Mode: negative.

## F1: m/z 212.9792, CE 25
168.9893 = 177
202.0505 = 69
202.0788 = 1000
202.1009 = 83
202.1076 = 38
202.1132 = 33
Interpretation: Composition C4F7O2-; not identified further. Some main peaks are unassigned, so the spectrum may be mixed. Retention time: 22.3 min.

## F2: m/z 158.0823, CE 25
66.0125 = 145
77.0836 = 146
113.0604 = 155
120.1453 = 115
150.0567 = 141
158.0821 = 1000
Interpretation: C7H12NO3-; most likely C7H13NO3 as [M-H]-. No structure assigned. Retention time: 22.5 min.

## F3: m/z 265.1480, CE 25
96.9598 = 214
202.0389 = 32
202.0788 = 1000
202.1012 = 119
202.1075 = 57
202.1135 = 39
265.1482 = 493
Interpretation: Composition C12H25O4S-; not identified further. Some main peaks are unassigned, so the spectrum may be mixed. Retention time: 22.5 min.

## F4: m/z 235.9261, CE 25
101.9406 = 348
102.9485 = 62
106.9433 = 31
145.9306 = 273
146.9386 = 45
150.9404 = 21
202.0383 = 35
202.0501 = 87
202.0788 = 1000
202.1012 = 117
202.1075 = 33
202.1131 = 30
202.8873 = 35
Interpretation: Reads as inorganic or metal-containing ion. Retention time: 21.4 min.

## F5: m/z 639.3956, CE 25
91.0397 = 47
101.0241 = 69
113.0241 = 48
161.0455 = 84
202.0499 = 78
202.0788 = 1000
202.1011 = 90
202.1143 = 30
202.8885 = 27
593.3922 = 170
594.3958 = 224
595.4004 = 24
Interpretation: Not annotated. Retention time: 22.8 min.

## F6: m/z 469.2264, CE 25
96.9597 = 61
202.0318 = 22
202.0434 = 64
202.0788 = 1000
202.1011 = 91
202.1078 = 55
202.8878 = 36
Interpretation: Probably not a sample metabolite as such: magnesium adduct ion, MgC18H36N3O8Na-. Retention time: 21.3 min.

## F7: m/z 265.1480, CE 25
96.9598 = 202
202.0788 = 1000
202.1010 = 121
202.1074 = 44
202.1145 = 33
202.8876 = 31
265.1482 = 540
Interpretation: Composition C12H25O4S-; not identified further. Some main peaks are unassigned, so the spectrum may be mixed. Retention time: 22.6 min.

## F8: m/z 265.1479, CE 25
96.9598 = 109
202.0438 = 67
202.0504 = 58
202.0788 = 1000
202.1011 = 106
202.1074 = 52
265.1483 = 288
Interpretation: Composition C12H25O4S-; not identified further. Some main peaks are unassigned, so the spectrum may be mixed. Retention time: 22.2 min.

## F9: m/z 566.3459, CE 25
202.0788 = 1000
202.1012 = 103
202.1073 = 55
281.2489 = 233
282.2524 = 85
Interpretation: Ion formula probably C27H53NO9P-. The call may need more than this one scan. Retention time: 22.7 min.
Peaks: 281.2489: C18H33O2-

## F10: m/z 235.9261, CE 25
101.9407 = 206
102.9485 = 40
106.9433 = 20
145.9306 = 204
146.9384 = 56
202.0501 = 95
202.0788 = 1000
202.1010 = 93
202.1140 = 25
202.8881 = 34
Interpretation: Reads as inorganic or metal-containing ion. Retention time: 21.8 min.

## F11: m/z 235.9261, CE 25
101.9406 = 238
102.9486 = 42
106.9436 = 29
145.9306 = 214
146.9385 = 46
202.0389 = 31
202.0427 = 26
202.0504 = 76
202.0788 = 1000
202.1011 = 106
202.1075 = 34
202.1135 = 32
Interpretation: Reads as inorganic or metal-containing ion. Retention time: 21.7 min.

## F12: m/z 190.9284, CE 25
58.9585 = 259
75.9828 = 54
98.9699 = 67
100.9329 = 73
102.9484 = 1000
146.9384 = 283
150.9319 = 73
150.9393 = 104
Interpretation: Reads as inorganic or metal-containing ion. Retention time: 21.7 min.

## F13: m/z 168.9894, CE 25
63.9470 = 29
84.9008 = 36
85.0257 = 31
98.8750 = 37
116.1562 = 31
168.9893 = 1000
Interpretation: Reads as inorganic or metal-containing ion. Retention time: 22.5 min.

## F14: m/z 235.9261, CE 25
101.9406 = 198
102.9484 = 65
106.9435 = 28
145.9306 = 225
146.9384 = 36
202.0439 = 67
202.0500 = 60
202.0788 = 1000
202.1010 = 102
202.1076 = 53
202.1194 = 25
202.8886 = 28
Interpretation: Reads as inorganic or metal-containing ion. Retention time: 21.3 min.

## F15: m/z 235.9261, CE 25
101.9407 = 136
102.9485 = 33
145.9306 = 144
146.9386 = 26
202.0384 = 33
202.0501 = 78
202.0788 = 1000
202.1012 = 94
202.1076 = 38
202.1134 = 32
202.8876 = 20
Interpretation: Reads as inorganic or metal-containing ion. Retention time: 22.2 min.

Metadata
Organism: Homo sapiens
MS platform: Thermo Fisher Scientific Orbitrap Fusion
Extract: methanol
Material: infant stool
Clinical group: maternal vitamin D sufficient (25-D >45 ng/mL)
Sample metadata: chromatography: Reversed phase; Phenomenex Luna C18 (100 mm x 1 mm, 3-micron, 100 angstrom Pore); vitamin d status: High; sample source: Infant Stool MS Ionization
Dataset: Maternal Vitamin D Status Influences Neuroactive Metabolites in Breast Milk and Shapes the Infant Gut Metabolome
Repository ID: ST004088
